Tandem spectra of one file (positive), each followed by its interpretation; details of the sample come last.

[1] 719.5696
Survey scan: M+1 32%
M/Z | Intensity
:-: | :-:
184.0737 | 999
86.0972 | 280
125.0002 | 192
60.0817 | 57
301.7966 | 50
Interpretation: C39H80N2O7P+; most likely C39H79N2O7P as [M+H]+. No structure assigned. Retention time: 4.0 min. CE 40.
Peak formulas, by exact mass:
  60.0817 C3H10N+
  86.0972 C5H12N+
  125.0002 C2H6O4P+
  184.0737 C5H15NO4P+

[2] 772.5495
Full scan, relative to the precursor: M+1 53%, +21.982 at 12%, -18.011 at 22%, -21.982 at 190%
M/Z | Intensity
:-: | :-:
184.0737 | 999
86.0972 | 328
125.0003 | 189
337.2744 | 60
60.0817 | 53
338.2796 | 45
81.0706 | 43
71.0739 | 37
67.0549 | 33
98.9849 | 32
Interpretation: Likely the lipid PC 34:3;O (C42H78NO9P, [M+H]+). Retention time: 4.1 min. CE 40.
Peak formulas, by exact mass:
  60.0817 C3H10N+
  81.0706 C6H9+
  86.0972 C5H12N+
  125.0003 C2H6O4P+
  184.0737 C5H15NO4P+

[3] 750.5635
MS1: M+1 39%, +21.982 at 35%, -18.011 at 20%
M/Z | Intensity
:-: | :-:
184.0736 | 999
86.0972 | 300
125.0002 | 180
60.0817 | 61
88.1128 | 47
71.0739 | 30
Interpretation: Composition C40H81NO9P+; not identified further. Retention time: 4.0 min. CE 40.
Peak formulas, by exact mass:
  60.0817 C3H10N+
  86.0972 C5H12N+
  88.1128 C5H14N+
  125.0002 C2H6O4P+
  184.0736 C5H15NO4P+

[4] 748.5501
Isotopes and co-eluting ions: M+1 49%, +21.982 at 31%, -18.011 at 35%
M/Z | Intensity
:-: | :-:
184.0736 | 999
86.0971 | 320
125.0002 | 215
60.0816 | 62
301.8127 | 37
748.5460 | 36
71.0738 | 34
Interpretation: Likely the lipid PC 32:1;O (C40H78NO9P, [M+H]+). Retention time: 4.1 min. CE 40.
Peak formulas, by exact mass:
  60.0816 C3H10N+
  86.0971 C5H12N+
  125.0002 C2H6O4P+
  184.0736 C5H15NO4P+
  748.5460 C40H79NO9P+ (precursor)

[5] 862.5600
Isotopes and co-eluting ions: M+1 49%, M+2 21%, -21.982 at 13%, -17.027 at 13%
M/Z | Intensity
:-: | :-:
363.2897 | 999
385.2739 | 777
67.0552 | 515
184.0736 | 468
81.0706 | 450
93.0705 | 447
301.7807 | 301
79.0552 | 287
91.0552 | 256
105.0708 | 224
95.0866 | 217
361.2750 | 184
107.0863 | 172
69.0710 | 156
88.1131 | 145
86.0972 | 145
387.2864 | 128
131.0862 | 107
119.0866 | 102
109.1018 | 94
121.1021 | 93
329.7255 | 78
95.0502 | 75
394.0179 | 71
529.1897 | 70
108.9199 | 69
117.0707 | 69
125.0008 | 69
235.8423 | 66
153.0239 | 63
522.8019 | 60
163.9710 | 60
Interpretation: Composition C48H81NO10P+; not identified further. Class: Glycerophospholipids. Retention time: 4.1 min. CE 40.
Peak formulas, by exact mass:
  67.0552 C5H7+
  69.0710 C5H9+
  79.0552 C6H7+
  81.0706 C6H9+
  86.0972 C5H12N+
  88.1131 C5H14N+
  91.0552 C7H7+
  93.0705 C7H9+
  95.0502 C6H7O+
  95.0866 C7H11+
  105.0708 C8H9+
  107.0863 C8H11+
  109.1018 C8H13+
  117.0707 C9H9+
  119.0866 C9H11+
  121.1021 C9H13+
  125.0008 C2H6O4P+
  131.0862 C10H11+
  184.0736 C5H15NO4P+
  361.2750 C23H37O3+
  385.2739 C18H42O6P+

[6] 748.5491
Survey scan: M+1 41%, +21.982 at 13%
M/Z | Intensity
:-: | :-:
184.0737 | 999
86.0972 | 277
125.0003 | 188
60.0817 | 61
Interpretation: Likely the lipid PC 32:1;O (C40H78NO9P, [M+H]+). Retention time: 3.9 min. CE 40.
Peak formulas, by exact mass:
  60.0817 C3H10N+
  86.0972 C5H12N+
  125.0003 C2H6O4P+
  184.0737 C5H15NO4P+

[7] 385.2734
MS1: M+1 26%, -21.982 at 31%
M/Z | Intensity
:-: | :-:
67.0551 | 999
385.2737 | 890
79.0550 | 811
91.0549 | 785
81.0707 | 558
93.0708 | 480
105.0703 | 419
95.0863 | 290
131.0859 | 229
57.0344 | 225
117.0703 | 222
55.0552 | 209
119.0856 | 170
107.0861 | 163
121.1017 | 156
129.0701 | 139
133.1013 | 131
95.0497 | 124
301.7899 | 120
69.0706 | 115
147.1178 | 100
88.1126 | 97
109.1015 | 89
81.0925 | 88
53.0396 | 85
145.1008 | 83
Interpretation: Small ions: 147.1178 C11H15+, 131.0859 C10H11+, 121.1017 C9H13+, 117.0703 C9H9+, 109.1015 C8H13+, 107.0861 C8H11+, 105.0703 C8H9+, 95.0863 C7H11+, 95.0497 C6H7O+, 93.0708 C7H9+, 91.0549 C7H7+, 88.1126 C5H14N+, 81.0707 C6H9+, 79.0550 C6H7+, 69.0706 C5H9+, 67.0551 C5H7+, 57.0344 C3H5O+. Commonly read as 91.0549 (benzyl or tropylium), though other structures fit. No formula scored well. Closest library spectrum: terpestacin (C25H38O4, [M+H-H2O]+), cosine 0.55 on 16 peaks; too weak to name it. Retention time: 4.1 min. CE 40.

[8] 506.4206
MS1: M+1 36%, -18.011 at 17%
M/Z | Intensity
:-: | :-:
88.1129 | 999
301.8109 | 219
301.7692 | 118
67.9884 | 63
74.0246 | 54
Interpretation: Best ion formula, uncertain: C31H56NO4+. Retention time: 4.0 min. CE 40.
Peak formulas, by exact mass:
  74.0246 C2H4NO2+
  88.1129 C5H14N+

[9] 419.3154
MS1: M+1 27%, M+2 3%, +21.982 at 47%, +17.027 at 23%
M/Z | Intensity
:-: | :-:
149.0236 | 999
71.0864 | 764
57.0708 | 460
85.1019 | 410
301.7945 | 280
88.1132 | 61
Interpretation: Small ions: 85.1019 C6H13+, 71.0864 C5H11+. No formula scored well. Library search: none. Retention time: 4.0 min. CE 40.

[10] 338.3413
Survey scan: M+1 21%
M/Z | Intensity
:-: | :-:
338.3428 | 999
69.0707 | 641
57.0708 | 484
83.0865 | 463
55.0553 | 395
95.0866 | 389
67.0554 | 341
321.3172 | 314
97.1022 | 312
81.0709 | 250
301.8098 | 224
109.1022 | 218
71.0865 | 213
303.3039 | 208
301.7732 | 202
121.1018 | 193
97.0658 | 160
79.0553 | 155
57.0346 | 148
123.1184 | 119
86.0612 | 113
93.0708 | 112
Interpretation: Likely the lipid FA 22:1 amide (C22H43NO, [M+H]+). Retention time: 4.0 min. CE 40.
Peak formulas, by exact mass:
  55.0553 C4H7+
  57.0346 C3H5O+
  57.0708 C4H9+
  67.0554 C5H7+
  69.0707 C5H9+
  71.0865 C5H11+
  79.0553 C6H7+
  81.0709 C6H9+
  83.0865 C6H11+
  86.0612 C4H8NO+
  93.0708 C7H9+
  95.0866 C7H11+
  97.0658 C6H9O+
  97.1022 C7H13+
  109.1022 C8H13+
  121.1018 C9H13+
  123.1184 C9H15+
  321.3172 C22H41O+
  338.3428 C22H44NO+ (precursor)

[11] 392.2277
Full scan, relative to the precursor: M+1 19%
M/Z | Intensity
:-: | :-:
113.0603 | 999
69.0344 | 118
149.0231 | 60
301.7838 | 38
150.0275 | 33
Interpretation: [M+NH4]+ of C18H30O8; best candidate, uncertain: C=C(C)C(=O)OCCOCCOCCOCCOCCOC(=O)C(=C)C. Retention time: 4.0 min. CE 40.
Ranked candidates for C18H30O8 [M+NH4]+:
  C=C(C)C(=O)OCCOCCOCCOCCOCCOC(=O)C(=C)C: 0.68
  not listed: 0.32
Peak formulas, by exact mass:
  69.0344 C4H5O+
  113.0603 C6H9O2+

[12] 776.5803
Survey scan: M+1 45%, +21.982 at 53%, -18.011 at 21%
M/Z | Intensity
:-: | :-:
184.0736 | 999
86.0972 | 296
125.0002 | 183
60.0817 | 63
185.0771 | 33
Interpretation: C42H83NO9P+; most likely C42H82NO9P as [M+H]+. No structure assigned. Class: Glycerophospholipids. Retention time: 4.0 min. CE 40.
Peak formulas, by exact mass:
  60.0817 C3H10N+
  86.0972 C5H12N+
  125.0002 C2H6O4P+
  184.0736 C5H15NO4P+

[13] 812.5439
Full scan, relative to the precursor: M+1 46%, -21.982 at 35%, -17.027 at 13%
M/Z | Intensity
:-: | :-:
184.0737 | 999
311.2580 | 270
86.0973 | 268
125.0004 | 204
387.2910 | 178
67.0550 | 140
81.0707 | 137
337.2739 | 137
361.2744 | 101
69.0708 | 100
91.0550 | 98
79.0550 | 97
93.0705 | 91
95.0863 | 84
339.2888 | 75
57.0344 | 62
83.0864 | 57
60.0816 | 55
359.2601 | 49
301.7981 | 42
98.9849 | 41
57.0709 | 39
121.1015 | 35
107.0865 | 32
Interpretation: C44H79NO10P+; most likely C44H78NO10P as [M+H]+. No structure assigned. Retention time: 4.0 min. CE 40.
Peak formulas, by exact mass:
  57.0344 C3H5O+
  60.0816 C3H10N+
  67.0550 C5H7+
  69.0708 C5H9+
  79.0550 C6H7+
  81.0707 C6H9+
  83.0864 C6H11+
  86.0973 C5H12N+
  91.0550 C7H7+
  93.0705 C7H9+
  95.0863 C7H11+
  98.9849 H4O4P+
  125.0004 C2H6O4P+
  184.0737 C5H15NO4P+
  359.2601 C23H35O3+
  387.2910 C25H39O3+

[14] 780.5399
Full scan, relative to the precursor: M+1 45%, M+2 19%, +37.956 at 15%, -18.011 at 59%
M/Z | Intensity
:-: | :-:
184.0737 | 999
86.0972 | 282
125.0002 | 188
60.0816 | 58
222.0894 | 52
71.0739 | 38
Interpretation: Small ions: 86.0972 C5H12N+, 60.0816 C3H10N+. No formula scored well. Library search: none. Retention time: 4.1 min. CE 40.

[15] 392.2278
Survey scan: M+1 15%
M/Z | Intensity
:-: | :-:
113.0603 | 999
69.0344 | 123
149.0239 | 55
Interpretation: [M+NH4]+ of C18H30O8; best candidate, uncertain: C=C(C)C(=O)OCCOCCOCCOCCOCCOC(=O)C(=C)C. Retention time: 4.1 min. CE 40.
Ranked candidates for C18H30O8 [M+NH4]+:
  C=C(C)C(=O)OCCOCCOCCOCCOCCOC(=O)C(=C)C: 0.68
  not listed: 0.32
Peak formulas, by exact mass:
  69.0344 C4H5O+
  113.0603 C6H9O2+
  149.0239 C8H5O3+

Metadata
Species: Homo sapiens; Rickettsia parkeri
Acquired on: Thermo Q Exactive HF hybrid Orbitrap
Study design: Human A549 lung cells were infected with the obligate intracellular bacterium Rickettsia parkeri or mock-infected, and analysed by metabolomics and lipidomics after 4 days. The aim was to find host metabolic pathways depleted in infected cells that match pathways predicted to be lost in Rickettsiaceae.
This injection: material: A549 cells; treatment: Rickettsia parkeri infection; time: 4 days; strain: A549
Data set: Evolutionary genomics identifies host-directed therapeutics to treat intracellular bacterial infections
